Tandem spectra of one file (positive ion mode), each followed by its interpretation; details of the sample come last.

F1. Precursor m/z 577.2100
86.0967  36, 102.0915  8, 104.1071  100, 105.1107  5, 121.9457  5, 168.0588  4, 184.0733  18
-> By mass alone: 104.1071 C5H14NO+, 102.0915 C5H12NO+, 86.0967 C5H12N+. No formula scored well. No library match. RT 6.0 min.

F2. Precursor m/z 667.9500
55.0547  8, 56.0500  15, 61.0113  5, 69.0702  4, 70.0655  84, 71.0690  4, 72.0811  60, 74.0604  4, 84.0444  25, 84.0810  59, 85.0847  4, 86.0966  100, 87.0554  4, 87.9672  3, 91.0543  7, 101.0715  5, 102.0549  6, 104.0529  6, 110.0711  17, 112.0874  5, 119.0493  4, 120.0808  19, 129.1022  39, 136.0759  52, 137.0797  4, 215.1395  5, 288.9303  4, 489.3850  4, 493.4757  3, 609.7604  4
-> By mass alone: 136.0759 C8H10NO+, 129.1022 C6H13N2O+, 120.0808 C8H10N+, 112.0874 C5H10N3+, 110.0711 C5H8N3+, 102.0549 C4H8NO2+, 91.0543 C7H7+, 86.0966 C5H12N+, 84.0810 C5H10N+, 84.0444 C4H6NO+, 72.0811 C4H10N+, 70.0655 C4H8N+, 56.0500 C3H6N+, 55.0547 C4H7+. No formula scored well. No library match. RT 4.3 min.

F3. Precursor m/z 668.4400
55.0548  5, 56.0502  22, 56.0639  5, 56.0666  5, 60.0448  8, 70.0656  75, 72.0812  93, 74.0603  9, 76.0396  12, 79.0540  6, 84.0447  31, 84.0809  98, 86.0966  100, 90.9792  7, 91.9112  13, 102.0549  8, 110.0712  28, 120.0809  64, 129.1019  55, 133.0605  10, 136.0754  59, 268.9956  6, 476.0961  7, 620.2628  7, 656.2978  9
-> By mass alone: 136.0754 C8H10NO+, 129.1019 C6H13N2O+, 120.0809 C8H10N+, 110.0712 C5H8N3+, 102.0549 C4H8NO2+, 86.0966 C5H12N+, 84.0809 C5H10N+, 84.0447 C4H6NO+, 79.0540 C6H7+, 76.0396 C2H6NO2+, 74.0603 C3H8NO+, 72.0812 C4H10N+, 70.0656 C4H8N+, 60.0448 C2H6NO+, 55.0548 C4H7+. No formula scored well. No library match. RT 4.3 min.

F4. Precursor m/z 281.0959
77.0777  4, 88.0216  79 [C3H6NS+ loss of C10H11NO3], 94.8704  4, 110.9653  4, 120.0808  100 [C8H10N+ loss of C5H7NO3S], 132.0810  10 [C9H10N+ loss of C4H7NO3S], 166.0862  74 [C9H12NO2+ loss of C4H5NOS], 178.0870  6 [C10H12NO2+ loss of C3H5NOS], 235.0893  18 [C12H15N2OS+ loss of CH2O2], 281.0963  8 [C13H17N2O3S+ precursor]
-> Likely 3-phenyl-2-(1,3-thiazolidine-4-carbonylamino)propanoic acid, O=C(O)C(Cc1ccccc1)NC(=O)C1CSCN1 or a close isomer (C13H16N2O3S, [M+H]+). (p = 0.70). RT 2.4 min.
Structure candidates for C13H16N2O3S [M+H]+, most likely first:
3-phenyl-2-(1,3-thiazolidine-4-carbonylamino)propanoic acid, O=C(O)C(Cc1ccccc1)NC(=O)C1CSCN1 (70%)
none of these (30%)

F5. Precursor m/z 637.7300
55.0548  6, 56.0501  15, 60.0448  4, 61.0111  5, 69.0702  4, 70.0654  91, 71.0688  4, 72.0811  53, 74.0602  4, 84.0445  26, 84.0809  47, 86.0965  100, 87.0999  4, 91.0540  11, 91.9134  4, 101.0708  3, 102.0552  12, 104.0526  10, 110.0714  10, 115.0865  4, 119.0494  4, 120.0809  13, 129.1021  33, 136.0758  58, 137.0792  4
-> By mass alone: 136.0758 C8H10NO+, 129.1021 C6H13N2O+, 120.0809 C8H10N+, 110.0714 C5H8N3+, 102.0552 C4H8NO2+, 91.0540 C7H7+, 86.0965 C5H12N+, 84.0809 C5H10N+, 84.0445 C4H6NO+, 72.0811 C4H10N+, 70.0654 C4H8N+, 56.0501 C3H6N+, 55.0548 C4H7+. No formula scored well. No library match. RT 4.3 min.

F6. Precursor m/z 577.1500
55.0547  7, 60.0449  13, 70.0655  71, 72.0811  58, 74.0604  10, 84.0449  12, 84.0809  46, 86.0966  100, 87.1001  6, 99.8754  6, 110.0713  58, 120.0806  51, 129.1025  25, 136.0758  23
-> By mass alone: 136.0758 C8H10NO+, 129.1025 C6H13N2O+, 120.0806 C8H10N+, 110.0713 C5H8N3+, 86.0966 C5H12N+, 84.0809 C5H10N+, 84.0449 C4H6NO+, 74.0604 C3H8NO+, 72.0811 C4H10N+, 70.0655 C4H8N+, 60.0449 C2H6NO+, 55.0547 C4H7+. No formula scored well. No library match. RT 4.4 min.

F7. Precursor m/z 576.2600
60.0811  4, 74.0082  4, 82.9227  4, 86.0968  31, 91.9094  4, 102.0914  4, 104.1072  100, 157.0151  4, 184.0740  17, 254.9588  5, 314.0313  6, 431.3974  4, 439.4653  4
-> By mass alone: 104.1072 C5H14NO+, 86.0968 C5H12N+. No formula scored well. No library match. RT 6.0 min.

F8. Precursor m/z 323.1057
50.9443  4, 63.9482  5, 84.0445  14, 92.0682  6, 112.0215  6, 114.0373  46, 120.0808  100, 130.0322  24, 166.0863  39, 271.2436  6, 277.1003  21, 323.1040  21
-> Precursor loses CH2O2 to 277.1003. Candidate ion formulas, none certain: C15H19N2O4S+ 0.87. Top candidate: [M+H]+ of C15H18N2O4S. If C15H19N2O4S+: peaks explained: 277.1003 C14H17N2O2S+, 166.0863 C9H12NO2+, 130.0322 C5H8NOS+, 120.0808 C8H10N+, 114.0373 C5H8NS+, 112.0215 C5H6NS+, 84.0445 C4H6NO+. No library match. RT 3.9 min.

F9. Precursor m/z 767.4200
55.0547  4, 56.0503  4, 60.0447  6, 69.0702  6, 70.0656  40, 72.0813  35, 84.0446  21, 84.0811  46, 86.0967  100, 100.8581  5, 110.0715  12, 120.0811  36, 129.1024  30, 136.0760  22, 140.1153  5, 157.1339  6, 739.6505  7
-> By mass alone: 157.1339 C8H17N2O+, 136.0760 C8H10NO+, 129.1024 C6H13N2O+, 120.0811 C8H10N+, 110.0715 C5H8N3+, 86.0967 C5H12N+, 84.0811 C5H10N+, 84.0446 C4H6NO+, 72.0813 C4H10N+, 70.0656 C4H8N+, 69.0702 C5H9+, 60.0447 C2H6NO+. No formula scored well. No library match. RT 5.0 min.

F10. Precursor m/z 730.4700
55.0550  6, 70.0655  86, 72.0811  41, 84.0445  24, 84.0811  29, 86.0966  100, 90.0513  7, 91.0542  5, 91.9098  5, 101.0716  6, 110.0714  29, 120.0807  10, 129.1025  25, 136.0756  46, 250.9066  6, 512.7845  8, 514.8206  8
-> By mass alone: 136.0756 C8H10NO+, 129.1025 C6H13N2O+, 120.0807 C8H10N+, 110.0714 C5H8N3+, 91.0542 C7H7+, 86.0966 C5H12N+, 84.0811 C5H10N+, 84.0445 C4H6NO+, 72.0811 C4H10N+, 70.0655 C4H8N+. No formula scored well. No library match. RT 4.4 min.

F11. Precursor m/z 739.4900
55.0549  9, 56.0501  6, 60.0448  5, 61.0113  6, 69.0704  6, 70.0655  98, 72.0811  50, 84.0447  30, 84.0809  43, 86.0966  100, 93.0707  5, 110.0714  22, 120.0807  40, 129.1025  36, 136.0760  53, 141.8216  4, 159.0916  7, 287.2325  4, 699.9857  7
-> By mass alone: 159.0916 C10H11N2+, 136.0760 C8H10NO+, 129.1025 C6H13N2O+, 120.0807 C8H10N+, 110.0714 C5H8N3+, 86.0966 C5H12N+, 84.0809 C5H10N+, 84.0447 C4H6NO+, 72.0811 C4H10N+, 70.0655 C4H8N+, 69.0704 C5H9+, 56.0501 C3H6N+. Candidate ion formulas, none certain: C43H67N2O8+ 0.23. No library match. RT 4.5 min.

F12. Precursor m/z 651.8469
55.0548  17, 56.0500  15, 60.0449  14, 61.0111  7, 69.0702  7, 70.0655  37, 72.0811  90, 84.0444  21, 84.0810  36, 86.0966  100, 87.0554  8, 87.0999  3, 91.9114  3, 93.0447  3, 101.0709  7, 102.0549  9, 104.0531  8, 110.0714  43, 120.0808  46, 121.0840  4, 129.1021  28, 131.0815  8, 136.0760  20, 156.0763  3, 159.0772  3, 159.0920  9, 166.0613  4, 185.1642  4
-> By mass alone: 159.0920 C10H11N2+, 136.0760 C8H10NO+, 131.0815 C5H11N2O2+, 129.1021 C6H13N2O+, 120.0808 C8H10N+, 110.0714 C5H8N3+, 102.0549 C4H8NO2+, 101.0709 C4H9N2O+, 87.0554 C3H7N2O+, 86.0966 C5H12N+, 84.0810 C5H10N+, 84.0444 C4H6NO+, 72.0811 C4H10N+, 70.0655 C4H8N+, 69.0702 C5H9+, 60.0449 C2H6NO+, 56.0500 C3H6N+, 55.0548 C4H7+. No formula scored well. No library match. RT 4.6 min.

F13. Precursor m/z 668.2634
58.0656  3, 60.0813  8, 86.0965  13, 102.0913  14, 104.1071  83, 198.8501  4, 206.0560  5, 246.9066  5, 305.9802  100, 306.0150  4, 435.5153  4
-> By mass alone: 104.1071 C5H14NO+, 102.0913 C5H12NO+, 86.0965 C5H12N+, 60.0813 C3H10N+. No formula scored well. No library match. RT 6.2 min.

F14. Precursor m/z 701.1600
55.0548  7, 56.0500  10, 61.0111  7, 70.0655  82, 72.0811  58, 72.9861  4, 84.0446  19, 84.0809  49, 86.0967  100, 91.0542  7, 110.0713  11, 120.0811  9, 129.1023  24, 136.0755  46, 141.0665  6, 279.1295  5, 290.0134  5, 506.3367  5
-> By mass alone: 141.0665 C6H9N2O2+, 136.0755 C8H10NO+, 129.1023 C6H13N2O+, 120.0811 C8H10N+, 110.0713 C5H8N3+, 91.0542 C7H7+, 86.0967 C5H12N+, 84.0809 C5H10N+, 84.0446 C4H6NO+, 72.0811 C4H10N+, 70.0655 C4H8N+, 56.0500 C3H6N+, 55.0548 C4H7+. No formula scored well. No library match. RT 4.3 min.

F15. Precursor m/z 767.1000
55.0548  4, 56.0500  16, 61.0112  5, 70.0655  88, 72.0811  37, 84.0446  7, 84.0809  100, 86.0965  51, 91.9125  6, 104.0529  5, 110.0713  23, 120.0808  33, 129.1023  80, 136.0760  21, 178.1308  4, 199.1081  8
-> By mass alone: 136.0760 C8H10NO+, 129.1023 C6H13N2O+, 120.0808 C8H10N+, 110.0713 C5H8N3+, 86.0965 C5H12N+, 84.0809 C5H10N+, 84.0446 C4H6NO+, 72.0811 C4H10N+, 70.0655 C4H8N+, 56.0500 C3H6N+. No formula scored well. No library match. RT 4.3 min.

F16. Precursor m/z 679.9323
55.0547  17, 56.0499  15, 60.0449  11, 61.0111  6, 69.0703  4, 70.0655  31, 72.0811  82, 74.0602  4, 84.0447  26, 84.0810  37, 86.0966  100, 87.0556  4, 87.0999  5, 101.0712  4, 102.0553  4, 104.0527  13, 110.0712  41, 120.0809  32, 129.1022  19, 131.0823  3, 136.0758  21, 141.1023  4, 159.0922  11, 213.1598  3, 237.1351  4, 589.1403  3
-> By mass alone: 159.0922 C10H11N2+, 136.0758 C8H10NO+, 129.1022 C6H13N2O+, 120.0809 C8H10N+, 110.0712 C5H8N3+, 86.0966 C5H12N+, 84.0810 C5H10N+, 84.0447 C4H6NO+, 72.0811 C4H10N+, 70.0655 C4H8N+, 60.0449 C2H6NO+, 56.0499 C3H6N+, 55.0547 C4H7+. No formula scored well. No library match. RT 4.7 min.

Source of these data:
Species: Mus musculus
Acquired on: Q Exactive
Method: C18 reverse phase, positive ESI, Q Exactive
Extract: methanol-water (1:1)
Material: vagina
Sex: female
Dataset: ABX 3D Mouse Plates 17-21
MassIVE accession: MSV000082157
